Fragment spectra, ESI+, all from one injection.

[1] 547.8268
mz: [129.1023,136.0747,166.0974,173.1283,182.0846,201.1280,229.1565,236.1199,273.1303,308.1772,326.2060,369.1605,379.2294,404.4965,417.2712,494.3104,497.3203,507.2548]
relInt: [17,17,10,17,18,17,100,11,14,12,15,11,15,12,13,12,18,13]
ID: No confident formula. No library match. tR 291 s.

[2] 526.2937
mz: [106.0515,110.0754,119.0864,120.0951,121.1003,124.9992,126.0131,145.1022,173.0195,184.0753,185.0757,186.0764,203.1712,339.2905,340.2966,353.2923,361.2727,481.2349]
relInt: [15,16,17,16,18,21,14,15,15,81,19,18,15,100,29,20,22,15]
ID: Losses from the precursor: C2H7N to 481.2349. Small ions: 121.1003 C9H13+, 119.0864 C9H11+. No confident formula. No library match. tR 392 s.

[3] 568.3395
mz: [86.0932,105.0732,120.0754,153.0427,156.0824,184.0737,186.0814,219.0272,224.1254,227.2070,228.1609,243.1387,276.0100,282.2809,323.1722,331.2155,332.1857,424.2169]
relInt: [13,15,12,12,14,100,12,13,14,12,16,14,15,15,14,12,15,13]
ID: Tentative composition C30H51NO7P+. A better scan would help confirm this. tR 394 s.

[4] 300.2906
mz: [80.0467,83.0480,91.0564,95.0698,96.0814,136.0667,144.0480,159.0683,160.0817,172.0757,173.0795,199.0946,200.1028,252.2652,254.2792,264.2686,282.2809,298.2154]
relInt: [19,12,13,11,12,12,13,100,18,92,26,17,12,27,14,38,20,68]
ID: Tentative composition C18H38NO2+. Much of the strong signal is not assigned to this ion. tR 394 s.

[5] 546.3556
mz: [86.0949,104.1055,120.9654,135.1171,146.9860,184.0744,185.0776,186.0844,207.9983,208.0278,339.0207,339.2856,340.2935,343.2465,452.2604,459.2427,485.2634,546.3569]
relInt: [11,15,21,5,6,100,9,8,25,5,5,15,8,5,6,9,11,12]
assignment: [null,null,null,"C10H15+",null,null,null,null,null,null,null,null,null,null,null,null,null,"C28H53NO7P+ (precursor)"]
ID: Likely the lipid LPC 20:3 (C28H52NO7P, [M+H]+). A better scan would help confirm this. Estimated probability 0.72. tR 406 s.

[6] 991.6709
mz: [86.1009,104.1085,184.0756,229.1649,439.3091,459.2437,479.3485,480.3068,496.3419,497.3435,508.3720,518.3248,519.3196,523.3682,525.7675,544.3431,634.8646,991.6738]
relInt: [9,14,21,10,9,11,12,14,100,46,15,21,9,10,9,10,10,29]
assignment: [null,null,null,null,null,null,null,"C23H47NO7P+",null,null,null,null,null,null,null,null,null,"C48H101N2O14P2+ (precursor)"]
ID: Tentative composition C48H101N2O14P2+. This ion alone may not settle the call. Estimated probability 0.80. tR 410 s.

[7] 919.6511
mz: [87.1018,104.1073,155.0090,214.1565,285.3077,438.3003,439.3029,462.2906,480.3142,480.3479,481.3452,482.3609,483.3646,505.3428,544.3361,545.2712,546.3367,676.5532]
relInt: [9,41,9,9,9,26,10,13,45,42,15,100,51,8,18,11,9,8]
assignment: [null,"C5H14NO+","C5H3N2O4+",null,null,null,null,null,null,"C31H46NO3+",null,null,null,null,"C28H51NO7P+",null,"C31H49NO5P+",null]
ID: Tentatively the lipid PC 44:8;O (C52H88NO9P, [M+NH4]+). Estimated probability 0.57. tR 419 s.

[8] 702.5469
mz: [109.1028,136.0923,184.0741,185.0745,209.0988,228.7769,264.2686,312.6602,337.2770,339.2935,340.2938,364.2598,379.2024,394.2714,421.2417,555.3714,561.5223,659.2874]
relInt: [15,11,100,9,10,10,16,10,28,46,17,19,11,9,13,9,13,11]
assignment: [null,null,null,null,null,null,"C18H34N+",null,"C24H35N+•","C24H37N+•",null,"C18H39NO4P+","C21H32O4P+","C19H41NO5P+",null,null,"C37H69O3+",null]
ID: Tentative composition C39H77NO7P+. A better scan would help confirm this. Estimated probability 0.72. tR 432 s.

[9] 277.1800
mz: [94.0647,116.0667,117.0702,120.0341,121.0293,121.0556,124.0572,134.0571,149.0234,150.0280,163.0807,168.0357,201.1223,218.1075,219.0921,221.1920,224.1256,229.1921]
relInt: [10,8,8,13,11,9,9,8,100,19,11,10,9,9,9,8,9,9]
assignment: [null,null,"C9H9+",null,"C7H5O2+",null,null,null,"C8H5O3+",null,null,null,null,null,null,null,null,null]
ID: Likely formula C17H24O3 ([M+H]+, ion C17H25O3+). Likely class: Benzene and substituted derivatives. Estimated probability 0.87. tR 436 s.

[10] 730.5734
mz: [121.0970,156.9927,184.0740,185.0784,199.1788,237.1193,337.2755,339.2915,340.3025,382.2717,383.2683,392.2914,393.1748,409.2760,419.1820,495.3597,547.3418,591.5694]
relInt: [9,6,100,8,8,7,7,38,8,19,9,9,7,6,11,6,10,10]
assignment: [null,null,null,null,null,null,null,"C24H37N+•",null,null,"C22H40O3P+","C20H43NO4P+",null,null,null,null,null,"C39H75O3+"]
ID: Tentative composition C41H81NO7P+. Likely class: Glycerophospholipids. Estimated probability 0.81. tR 437 s.

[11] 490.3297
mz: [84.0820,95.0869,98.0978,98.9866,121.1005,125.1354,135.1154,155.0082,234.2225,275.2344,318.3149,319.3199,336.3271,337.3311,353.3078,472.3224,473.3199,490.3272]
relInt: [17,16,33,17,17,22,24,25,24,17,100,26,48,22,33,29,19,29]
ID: Small ions: 121.1005 C9H13+. No confident formula. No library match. tR 438 s.

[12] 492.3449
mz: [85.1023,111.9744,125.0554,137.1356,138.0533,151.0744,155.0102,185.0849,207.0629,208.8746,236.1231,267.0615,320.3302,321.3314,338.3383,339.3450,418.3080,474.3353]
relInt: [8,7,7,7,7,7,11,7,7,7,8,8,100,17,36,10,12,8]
assignment: [null,null,null,null,null,"C9H11O2+","C3H8O5P+",null,null,null,null,null,"C22H42N+",null,null,null,"C22H45NO4P+","C25H49NO5P+"]
ID: Tentatively the lipid LPE O-20:2 (C25H50NO6P, [M+H]+). A better scan would help confirm this. Estimated probability 0.53. tR 462 s.

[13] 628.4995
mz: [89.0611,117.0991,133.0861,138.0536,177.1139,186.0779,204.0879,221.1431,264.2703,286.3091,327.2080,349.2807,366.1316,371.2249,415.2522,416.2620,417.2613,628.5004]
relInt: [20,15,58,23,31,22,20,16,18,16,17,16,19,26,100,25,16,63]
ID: Tentative composition C32H70NO10+. A better scan would help confirm this. tR 500 s.

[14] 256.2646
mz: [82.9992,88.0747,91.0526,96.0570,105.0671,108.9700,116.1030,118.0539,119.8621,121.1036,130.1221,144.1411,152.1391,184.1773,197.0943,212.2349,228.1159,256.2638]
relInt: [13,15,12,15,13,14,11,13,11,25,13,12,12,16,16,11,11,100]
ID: Tentative composition C16H34NO+. A better scan would help confirm this. Much of the strong signal is not assigned to this ion. tR 502 s.

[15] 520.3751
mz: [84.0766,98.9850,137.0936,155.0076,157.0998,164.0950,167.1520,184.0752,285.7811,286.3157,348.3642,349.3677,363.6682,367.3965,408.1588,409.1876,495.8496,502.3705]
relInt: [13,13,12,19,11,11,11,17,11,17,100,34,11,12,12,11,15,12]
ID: Tentative composition C27H55NO6P+. A better scan would help confirm this. tR 503 s.

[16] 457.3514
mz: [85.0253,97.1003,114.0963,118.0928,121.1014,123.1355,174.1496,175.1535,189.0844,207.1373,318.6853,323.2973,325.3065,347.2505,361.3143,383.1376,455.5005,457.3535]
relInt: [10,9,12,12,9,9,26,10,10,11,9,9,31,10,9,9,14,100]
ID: Small ions: 174.1496 C9H20NO2+, 121.1014 C9H13+, 97.1003 C7H13+. No confident formula. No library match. tR 506 s.

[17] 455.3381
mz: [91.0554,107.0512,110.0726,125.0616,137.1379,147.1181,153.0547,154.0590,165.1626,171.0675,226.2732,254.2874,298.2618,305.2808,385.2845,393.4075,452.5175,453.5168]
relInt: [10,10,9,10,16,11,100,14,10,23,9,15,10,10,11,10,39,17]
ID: No confident formula. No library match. tR 584 s.

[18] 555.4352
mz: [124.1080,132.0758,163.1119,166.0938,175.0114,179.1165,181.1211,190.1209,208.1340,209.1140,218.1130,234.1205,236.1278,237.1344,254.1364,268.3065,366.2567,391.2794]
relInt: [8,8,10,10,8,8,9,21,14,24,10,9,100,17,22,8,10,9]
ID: Small ions: 163.1119 C11H15O+. No confident formula. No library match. tR 593 s.

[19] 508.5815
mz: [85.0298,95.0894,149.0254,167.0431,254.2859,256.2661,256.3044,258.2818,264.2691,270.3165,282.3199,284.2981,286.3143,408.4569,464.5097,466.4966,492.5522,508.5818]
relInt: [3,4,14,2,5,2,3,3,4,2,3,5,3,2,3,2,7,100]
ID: Tentative composition C35H74N+. tR 597 s.

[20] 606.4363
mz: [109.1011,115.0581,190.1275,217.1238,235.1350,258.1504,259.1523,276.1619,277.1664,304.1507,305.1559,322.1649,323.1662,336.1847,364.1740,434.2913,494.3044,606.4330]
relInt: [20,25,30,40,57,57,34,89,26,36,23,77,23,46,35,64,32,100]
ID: Small ions: 109.1011 C8H13+. No confident formula. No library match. tR 604 s.

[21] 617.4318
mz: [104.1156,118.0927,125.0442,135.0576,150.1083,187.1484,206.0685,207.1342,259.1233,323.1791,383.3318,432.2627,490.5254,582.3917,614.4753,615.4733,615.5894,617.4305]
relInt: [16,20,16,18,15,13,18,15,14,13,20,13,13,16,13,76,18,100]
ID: Losses from the precursor: H2O + NH3 to 582.3917. No confident formula. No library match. tR 609 s.

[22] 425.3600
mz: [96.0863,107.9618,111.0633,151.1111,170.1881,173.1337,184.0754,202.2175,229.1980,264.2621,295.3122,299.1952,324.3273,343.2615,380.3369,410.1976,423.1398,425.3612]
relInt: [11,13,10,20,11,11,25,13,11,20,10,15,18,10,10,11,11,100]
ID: Losses from the precursor: CH3NO to 380.3369. No confident formula. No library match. tR 614 s.

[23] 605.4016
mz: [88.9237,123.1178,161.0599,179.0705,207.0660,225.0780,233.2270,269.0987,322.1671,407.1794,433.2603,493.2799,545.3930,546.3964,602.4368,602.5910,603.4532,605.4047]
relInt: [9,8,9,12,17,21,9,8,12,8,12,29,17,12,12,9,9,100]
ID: Tentative composition C33H58NaO8+. This ion alone may not settle the call. tR 621 s.

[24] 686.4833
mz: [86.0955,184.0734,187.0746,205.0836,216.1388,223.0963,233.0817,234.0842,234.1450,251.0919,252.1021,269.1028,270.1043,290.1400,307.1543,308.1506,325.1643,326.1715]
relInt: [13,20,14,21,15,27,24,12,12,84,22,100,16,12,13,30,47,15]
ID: Small ions: 86.0955 C5H12N+. No confident formula. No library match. tR 625 s.

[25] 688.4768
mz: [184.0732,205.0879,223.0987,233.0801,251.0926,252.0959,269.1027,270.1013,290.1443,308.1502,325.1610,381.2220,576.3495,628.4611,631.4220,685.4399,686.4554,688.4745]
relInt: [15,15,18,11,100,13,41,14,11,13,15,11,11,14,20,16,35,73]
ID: No confident formula. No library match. tR 627 s.

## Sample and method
Source given for the study: Pseudomonas aeruginosa group
Mass spectrometer: maXis
Study design: Sputum samples from people with cystic fibrosis, healthy controls and a control group were grown in artificial media mimicking the CF lung at different pH values. The design tests how medium pH affects the metabolome of the resulting cultures. Raw sputum samples are also included.
Material: sputum (uncultured)
Health: cystic fibrosis
Data set: WinCF pH Experiments
